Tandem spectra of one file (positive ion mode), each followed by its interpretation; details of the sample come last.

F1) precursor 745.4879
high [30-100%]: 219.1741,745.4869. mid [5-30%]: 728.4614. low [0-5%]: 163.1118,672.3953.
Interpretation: Tentatively CC(C)(C)c1cc(Cn2c(=O)n(Cc3cc(C(C)(C)C)c(O)c(C(C)(C)C)c3)c(=O)n(Cc3cc(C(C)(C)C)c(O)c(C(C)(C)C)c3)c2=O)ccc1O (C44H61N3O6, [M+NH4]+). Retention time: 4.3 min.
Possible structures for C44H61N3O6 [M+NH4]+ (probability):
- CC(C)(C)c1cc(Cn2c(=O)n(Cc3cc(C(C)(C)C)c(O)c(C(C)(C)C)c3)c(=O)n(Cc3cc(C(C)(C)C)c(O)c(C(C)(C)C)c3)c2=O)ccc1O: 0.67
- none of these: 0.33
Annotated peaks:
- 745.4869: C44H65N4O6+ precursor
- 728.4614: C44H62N3O6+ (loss of NH3)
- 219.1741: C15H23O+
- 163.1118: C11H15O+

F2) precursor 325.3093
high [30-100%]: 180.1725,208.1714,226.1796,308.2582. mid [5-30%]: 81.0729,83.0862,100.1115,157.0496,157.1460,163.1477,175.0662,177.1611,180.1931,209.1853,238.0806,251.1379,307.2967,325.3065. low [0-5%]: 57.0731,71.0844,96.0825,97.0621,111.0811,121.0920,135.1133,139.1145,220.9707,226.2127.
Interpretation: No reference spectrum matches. Formula: undetermined. Fragments with one fitting formula: 100.1115 C6H14N+, 83.0862 C6H11+. Retention time: 4.1 min.

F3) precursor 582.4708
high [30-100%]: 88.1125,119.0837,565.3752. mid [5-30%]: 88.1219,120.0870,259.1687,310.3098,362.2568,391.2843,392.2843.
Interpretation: Ion formula probably C34H64NO6+. This scan alone may not settle the call. Retention time: 3.9 min.

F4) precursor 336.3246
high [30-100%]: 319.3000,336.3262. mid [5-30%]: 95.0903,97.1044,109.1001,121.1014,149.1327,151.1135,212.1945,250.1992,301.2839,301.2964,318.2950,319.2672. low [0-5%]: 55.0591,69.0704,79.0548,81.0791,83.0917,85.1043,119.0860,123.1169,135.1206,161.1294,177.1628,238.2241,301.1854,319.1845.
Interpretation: Ion formula probably C22H42NO+. Retention time: 3.9 min.

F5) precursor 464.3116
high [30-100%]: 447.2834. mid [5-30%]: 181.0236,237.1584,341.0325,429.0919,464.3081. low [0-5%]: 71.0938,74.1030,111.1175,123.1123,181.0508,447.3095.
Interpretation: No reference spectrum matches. Formula candidates: C25H42N3O5+ 0.15. Retention time: 3.8 min.

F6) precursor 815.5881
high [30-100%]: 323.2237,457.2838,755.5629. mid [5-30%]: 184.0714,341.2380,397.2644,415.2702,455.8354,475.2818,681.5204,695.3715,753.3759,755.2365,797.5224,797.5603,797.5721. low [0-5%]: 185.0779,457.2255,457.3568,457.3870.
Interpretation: Ion C44H84N2O9P+, likely [M+NH4]+ of C44H80NO9P; structure open. This scan alone may not settle the call. Retention time: 3.8 min.
Annotated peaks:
- 797.5603: C44H80NO9P+•
- 755.5629: C43H80O8P+ (loss of CH4N2O)
- 475.2818: C24H44O7P+
- 457.3870: C27H53O5+
- 457.3568: C25H50N2O3P+
- 457.2838: C23H42N2O5P+

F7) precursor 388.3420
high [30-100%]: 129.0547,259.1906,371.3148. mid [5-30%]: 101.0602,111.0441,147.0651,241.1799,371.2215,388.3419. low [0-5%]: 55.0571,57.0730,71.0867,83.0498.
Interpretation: Likely Di(2-ethylhexyl) adipate, CCCCC(CC)COC(=O)CCCCC(=O)OCC(CC)CCCC or a close isomer (C22H42O4, [M+NH4]+). Retention time: 4.3 min.
Possible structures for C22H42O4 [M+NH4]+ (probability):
- Di(2-ethylhexyl) adipate, CCCCC(CC)COC(=O)CCCCC(=O)OCC(CC)CCCC: 0.45
- Dioctyl adipate, CCCCCCCCOC(=O)CCCCC(=O)OCCCCCCCC: 0.07
- none of these: 0.48
Annotated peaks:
- 388.3419: C22H46NO4+ precursor
- 371.3148: C22H43O4+ (loss of NH3)
- 259.1906: C14H27O4+
- 147.0651: C6H11O4+
- 129.0547: C6H9O3+
- 111.0441: C6H7O2+
- 101.0602: C5H9O2+
- 71.0867: C5H11+

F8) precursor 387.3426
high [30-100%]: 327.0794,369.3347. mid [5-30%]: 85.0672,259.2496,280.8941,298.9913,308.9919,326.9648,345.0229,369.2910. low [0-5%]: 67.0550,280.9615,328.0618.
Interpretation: The ion is C23H47O4+. This scan alone may not settle the call. Retention time: 4.1 min.

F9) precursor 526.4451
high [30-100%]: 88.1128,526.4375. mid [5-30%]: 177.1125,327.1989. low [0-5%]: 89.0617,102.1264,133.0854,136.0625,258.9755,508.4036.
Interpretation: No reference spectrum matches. Formula candidates: C31H60NO5+ 0.42. Fragments with one fitting formula: 88.1128 C5H14N+. Retention time: 4.1 min.

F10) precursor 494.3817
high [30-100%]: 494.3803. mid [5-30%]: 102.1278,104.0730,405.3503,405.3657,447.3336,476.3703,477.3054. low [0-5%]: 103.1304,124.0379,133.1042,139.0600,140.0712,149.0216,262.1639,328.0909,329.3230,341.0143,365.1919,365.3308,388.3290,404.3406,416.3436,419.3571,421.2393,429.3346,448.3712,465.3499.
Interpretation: Ion formula probably C29H52NO5+. This scan alone may not settle the call. Retention time: 4.2 min.

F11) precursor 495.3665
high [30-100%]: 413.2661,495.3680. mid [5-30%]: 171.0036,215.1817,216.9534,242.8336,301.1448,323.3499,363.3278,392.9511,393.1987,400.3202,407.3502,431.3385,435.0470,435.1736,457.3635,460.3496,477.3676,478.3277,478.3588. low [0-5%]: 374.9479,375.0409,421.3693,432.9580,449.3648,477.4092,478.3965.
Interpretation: Ion formula probably C29H51O6+. Another ion of the same compound would help confirm this. Retention time: 3.9 min.

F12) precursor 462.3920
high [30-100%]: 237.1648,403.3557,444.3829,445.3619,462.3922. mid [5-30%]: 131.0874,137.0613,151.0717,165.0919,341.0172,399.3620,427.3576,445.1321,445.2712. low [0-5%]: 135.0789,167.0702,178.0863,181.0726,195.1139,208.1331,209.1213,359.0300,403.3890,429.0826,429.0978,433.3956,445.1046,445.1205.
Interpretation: Ion formula probably C29H52NO3+. Another ion of the same compound would help confirm this. Retention time: 3.8 min.
Annotated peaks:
- 462.3922: C29H52NO3+ precursor
- 444.3829: C29H50NO2+ (loss of H2O)
- 427.3576: C29H47O2+ (loss of H2O + NH3)
- 403.3557: C27H47O2+ (loss of C2H5NO)
- 399.3620: C28H47O+ (loss of CH5NO2)
- 237.1648: C18H21+
- 165.0919: C10H13O2+

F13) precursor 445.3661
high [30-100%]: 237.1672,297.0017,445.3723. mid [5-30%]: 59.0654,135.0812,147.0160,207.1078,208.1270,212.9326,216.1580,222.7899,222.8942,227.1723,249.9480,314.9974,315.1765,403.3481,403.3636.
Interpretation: Ion formula probably C29H49O3+. This scan alone may not settle the call. Retention time: 3.8 min.

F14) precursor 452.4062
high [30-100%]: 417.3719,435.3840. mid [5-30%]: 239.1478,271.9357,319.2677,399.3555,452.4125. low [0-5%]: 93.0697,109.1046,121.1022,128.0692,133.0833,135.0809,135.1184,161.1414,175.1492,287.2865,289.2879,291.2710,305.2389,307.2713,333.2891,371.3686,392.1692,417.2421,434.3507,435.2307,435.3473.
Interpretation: Ion C28H54NO3+, likely [M+NH4]+ of C28H50O3; structure open. Retention time: 4.0 min.
Possible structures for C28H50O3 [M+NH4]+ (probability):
- 15-(5-nonylfuran-2-yl)pentadecanoic acid, CCCCCCCCCc1ccc(CCCCCCCCCCCCCCC(=O)O)o1: 0.40
- none of these: 0.60
Annotated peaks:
- 452.4125: C28H54NO3+ precursor
- 435.3840: C28H51O3+ (loss of NH3)
- 417.3719: C28H49O2+ (loss of H2O + NH3)
- 175.1492: C13H19+
- 121.1022: C9H13+

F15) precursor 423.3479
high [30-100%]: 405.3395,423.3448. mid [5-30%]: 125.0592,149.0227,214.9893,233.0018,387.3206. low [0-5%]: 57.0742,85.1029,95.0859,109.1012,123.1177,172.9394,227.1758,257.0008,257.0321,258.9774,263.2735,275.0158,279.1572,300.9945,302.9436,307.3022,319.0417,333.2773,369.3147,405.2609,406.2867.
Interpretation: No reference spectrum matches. Formula: undetermined. Neutral losses: H2O to 405.3395. Fragments with one fitting formula: 123.1177 C9H15+, 109.1012 C8H13+, 95.0859 C7H11+. Retention time: 4.0 min.

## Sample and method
Sample origin: Homo sapiens
Clinical group: metabolic syndrome
Material: plasma
Time: visit 1
Dataset: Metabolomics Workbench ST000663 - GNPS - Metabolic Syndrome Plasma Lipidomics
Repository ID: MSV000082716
